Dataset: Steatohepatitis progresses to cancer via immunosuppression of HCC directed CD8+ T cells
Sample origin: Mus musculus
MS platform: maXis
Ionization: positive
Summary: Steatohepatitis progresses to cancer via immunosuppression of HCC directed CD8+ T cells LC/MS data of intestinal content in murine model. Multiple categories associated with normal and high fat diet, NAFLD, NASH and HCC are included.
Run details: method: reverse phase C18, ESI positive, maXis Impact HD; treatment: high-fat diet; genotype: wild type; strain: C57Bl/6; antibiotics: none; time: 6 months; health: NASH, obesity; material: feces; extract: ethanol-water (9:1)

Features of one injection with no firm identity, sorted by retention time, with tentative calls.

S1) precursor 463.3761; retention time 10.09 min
163.110:3 165.091:58[C10H13O2+] 166.092:6 177.091:9[C11H13O2+] 179.103:4 190.095:3 191.104:7 192.116:4 203.101:4 203.141:4 219.136:3 231.134:3 245.153:3 289.216:3 339.287:3 357.273:3 427.288:3 427.357:100[C29H47O2+ (loss of 2 H2O)] 428.355:31 429.359:6 445.373:7 446.368:3
Assignment: Tentatively Cc1c(C)c2c(c(C)c1O)CCC(C)(CCCC(C)CCCC(C)(O)CCCC(C)(C)O)O2 or a related isomer (C29H50O4, [M+H]+). Class: Prenol lipids.
Ranked candidates for C29H50O4 [M+H]+: Cc1c(C)c2c(c(C)c1O)CCC(C)(CCCC(C)CCCC(C)(O)CCCC(C)(C)O)O2: 0.37; CC1=C(C)C(=O)C(CCC(C)(O)CCCC(C)CCCC(C)CCCC(C)(C)O)=C(C)C1=O: 0.10; Cc1c(C)c2c(c(C)c1O)CCC(C)(CCCC(C)CC(O)CC(C)CCCC(C)(C)O)O2: 0.09; Cc1c(C)c2c(c(C)c1O)CC(O)C(C)(CCCC(C)CCCC(C)CCCC(C)CO)O2 (in silico): 0.04; something else: 0.40

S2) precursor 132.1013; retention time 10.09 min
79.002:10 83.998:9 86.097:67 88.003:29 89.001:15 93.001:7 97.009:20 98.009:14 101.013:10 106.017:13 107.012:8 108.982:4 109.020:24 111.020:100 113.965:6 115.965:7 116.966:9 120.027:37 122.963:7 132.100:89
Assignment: Precursor loses CH2O2 to 86.097. By mass alone: 86.097 C5H12N+.

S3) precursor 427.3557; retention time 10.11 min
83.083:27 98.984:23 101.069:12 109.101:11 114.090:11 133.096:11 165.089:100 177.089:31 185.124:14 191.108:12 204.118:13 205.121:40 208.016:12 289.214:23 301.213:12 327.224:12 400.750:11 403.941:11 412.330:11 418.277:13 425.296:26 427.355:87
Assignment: Best ion formula, uncertain: C29H47O2+. Much of the strong signal is not assigned to this ion.

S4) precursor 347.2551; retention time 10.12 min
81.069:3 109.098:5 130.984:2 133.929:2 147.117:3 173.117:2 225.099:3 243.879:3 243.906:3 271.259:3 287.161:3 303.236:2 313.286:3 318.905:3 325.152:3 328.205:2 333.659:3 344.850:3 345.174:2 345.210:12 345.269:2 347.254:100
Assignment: Best ion formula, uncertain: C20H36NaO3+. This scan alone may not settle the call.

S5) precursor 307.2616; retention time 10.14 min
81.069:14[C6H9+] 83.086:8[C6H11+] 95.086:29[C7H11+] 109.100:8[C8H13+] 119.085:5[C9H11+] 123.119:6 137.132:4[C10H17+] 151.111:7[C10H15O+] 151.147:11[C11H19+] 165.127:5[C11H17O+] 165.164:9[C12H21+] 193.156:4 201.046:4 209.155:8[C13H21O2+ (loss of C7H14)] 220.911:4 223.173:8 237.183:8[C15H25O2+ (loss of C5H10)] 239.744:4 244.162:5 271.227:6 289.250:5[C20H33O+ (loss of H2O)] 307.261:100[precursor]
Assignment: Tentatively the lipid FA 20:3 (C20H34O2, [M+H]+).

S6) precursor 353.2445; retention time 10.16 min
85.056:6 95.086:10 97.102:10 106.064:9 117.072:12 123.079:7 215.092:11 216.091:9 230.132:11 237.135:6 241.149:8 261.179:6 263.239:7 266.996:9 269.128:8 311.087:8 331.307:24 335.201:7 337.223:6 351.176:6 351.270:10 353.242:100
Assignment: Best ion formula, uncertain: C22H34NaO2+. Another ion of the same compound would help confirm this.

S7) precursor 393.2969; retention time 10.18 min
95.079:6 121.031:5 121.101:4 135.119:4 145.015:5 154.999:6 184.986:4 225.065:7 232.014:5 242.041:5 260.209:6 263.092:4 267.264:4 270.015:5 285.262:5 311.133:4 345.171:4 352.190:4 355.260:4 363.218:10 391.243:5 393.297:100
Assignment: Best ion formula, uncertain: C22H42NaO4+. Another ion of the same compound would help confirm this.

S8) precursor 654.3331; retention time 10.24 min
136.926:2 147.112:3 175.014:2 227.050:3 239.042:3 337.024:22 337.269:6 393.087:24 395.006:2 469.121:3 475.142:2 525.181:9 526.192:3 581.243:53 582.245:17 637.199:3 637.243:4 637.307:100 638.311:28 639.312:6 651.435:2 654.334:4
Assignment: Precursor loses NH3 to 637.307. Ranked ion formulas (unconfirmed): C42H44N3O4+, score 0.08.

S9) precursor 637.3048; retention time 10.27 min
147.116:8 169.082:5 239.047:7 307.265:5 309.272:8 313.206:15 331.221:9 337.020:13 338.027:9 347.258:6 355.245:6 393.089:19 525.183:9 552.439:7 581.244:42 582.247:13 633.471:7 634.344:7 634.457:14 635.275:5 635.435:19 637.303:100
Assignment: Precursor loses C4H8 to 581.244.

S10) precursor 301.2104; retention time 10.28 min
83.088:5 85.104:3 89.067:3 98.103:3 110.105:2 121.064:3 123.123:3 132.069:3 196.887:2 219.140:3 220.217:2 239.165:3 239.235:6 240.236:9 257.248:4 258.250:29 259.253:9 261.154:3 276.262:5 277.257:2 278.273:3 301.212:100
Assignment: Best ion formula, uncertain: C18H30NaO2+. Another ion of the same compound would help confirm this.

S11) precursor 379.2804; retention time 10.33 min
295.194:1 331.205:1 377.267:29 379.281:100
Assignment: Best ion formula, uncertain: C21H40NaO4+. This scan alone may not settle the call.

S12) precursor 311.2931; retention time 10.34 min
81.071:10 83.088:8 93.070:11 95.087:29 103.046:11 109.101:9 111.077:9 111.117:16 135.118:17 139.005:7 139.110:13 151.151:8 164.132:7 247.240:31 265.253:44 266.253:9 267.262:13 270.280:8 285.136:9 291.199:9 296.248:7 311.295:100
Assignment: Likely the lipid FA 18:1 ethyl ester (C20H38O2, [M+H]+).

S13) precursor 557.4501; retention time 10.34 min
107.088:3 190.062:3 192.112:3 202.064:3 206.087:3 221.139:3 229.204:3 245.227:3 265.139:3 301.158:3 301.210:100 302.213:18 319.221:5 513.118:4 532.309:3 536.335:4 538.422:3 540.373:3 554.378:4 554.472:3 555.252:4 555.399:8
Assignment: Ranked ion formulas (unconfirmed): C31H61N2O6+, score 0.11.

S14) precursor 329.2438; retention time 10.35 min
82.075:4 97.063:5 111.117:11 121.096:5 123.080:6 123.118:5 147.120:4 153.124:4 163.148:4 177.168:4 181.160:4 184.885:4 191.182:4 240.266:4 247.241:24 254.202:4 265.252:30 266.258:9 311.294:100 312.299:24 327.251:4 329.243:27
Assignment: By mass alone: 123.118 C9H15+, 111.117 C8H15+.

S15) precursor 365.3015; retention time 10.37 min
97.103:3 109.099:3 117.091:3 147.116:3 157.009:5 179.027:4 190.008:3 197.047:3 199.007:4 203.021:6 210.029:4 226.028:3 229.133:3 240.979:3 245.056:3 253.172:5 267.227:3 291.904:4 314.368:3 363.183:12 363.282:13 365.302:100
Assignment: Best ion formula, uncertain: C23H41O3+. This scan alone may not settle the call.

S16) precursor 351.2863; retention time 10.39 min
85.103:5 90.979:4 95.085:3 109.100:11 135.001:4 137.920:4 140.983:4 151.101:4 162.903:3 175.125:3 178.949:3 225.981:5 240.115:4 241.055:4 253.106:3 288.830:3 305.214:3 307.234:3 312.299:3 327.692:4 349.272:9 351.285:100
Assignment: The ion is C20H40NaO3+. Another ion of the same compound would help confirm this.

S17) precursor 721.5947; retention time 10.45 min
184.071:4 245.161:3 363.285:100[C23H39O3+] 364.288:29 365.299:21 366.308:5 381.293:12 382.301:3 718.492:2 718.589:3 719.489:3 719.585:2
Assignment: Best ion formula, uncertain: C44H81O7+. This scan alone may not settle the call.

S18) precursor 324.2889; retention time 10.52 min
97.067:15 97.101:19[C7H13+] 99.116:10[C7H15+] 115.073:13 121.098:11 135.115:18[C10H15+] 139.110:16[C9H15O+] 139.152:10 143.108:16 153.127:10[C10H17O+] 177.159:15 181.159:14[C12H21O+] 191.178:13[C14H23+] 195.179:12 213.184:24[C13H25O2+] 247.240:27[C18H31+ (loss of C2H7NO2)] 248.245:20 265.252:100[C18H33O+ (loss of C2H5NO)] 266.251:16 283.261:63[C18H35O2+ (loss of C2H3N)] 284.261:14 284.296:19
Assignment: Best ion formula, uncertain: C20H38NO2+.

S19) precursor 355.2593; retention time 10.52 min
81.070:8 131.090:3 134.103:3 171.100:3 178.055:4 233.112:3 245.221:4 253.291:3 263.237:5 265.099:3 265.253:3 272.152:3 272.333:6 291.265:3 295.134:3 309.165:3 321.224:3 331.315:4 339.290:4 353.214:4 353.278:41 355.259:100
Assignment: The ion is C22H36NaO2+. Another ion of the same compound would help confirm this.

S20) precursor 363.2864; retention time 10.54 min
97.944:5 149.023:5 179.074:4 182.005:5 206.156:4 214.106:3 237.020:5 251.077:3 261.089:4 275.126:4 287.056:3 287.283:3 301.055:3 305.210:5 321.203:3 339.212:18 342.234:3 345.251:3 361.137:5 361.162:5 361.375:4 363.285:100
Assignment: Best ion formula, uncertain: C21H40NaO3+. Another ion of the same compound would help confirm this.

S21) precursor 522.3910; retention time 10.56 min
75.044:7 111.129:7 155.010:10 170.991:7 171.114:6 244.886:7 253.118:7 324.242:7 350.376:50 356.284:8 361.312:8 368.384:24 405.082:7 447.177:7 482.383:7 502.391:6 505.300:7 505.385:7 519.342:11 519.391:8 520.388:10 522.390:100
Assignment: The ion is C27H57NO6P+. This scan alone may not settle the call.

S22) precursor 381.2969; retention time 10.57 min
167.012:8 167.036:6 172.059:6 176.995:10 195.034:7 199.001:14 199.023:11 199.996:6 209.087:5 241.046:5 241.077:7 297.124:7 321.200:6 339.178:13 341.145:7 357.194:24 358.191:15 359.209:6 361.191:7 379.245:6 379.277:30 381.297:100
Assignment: Best ion formula, uncertain: C21H42NaO4+. This scan alone may not settle the call.
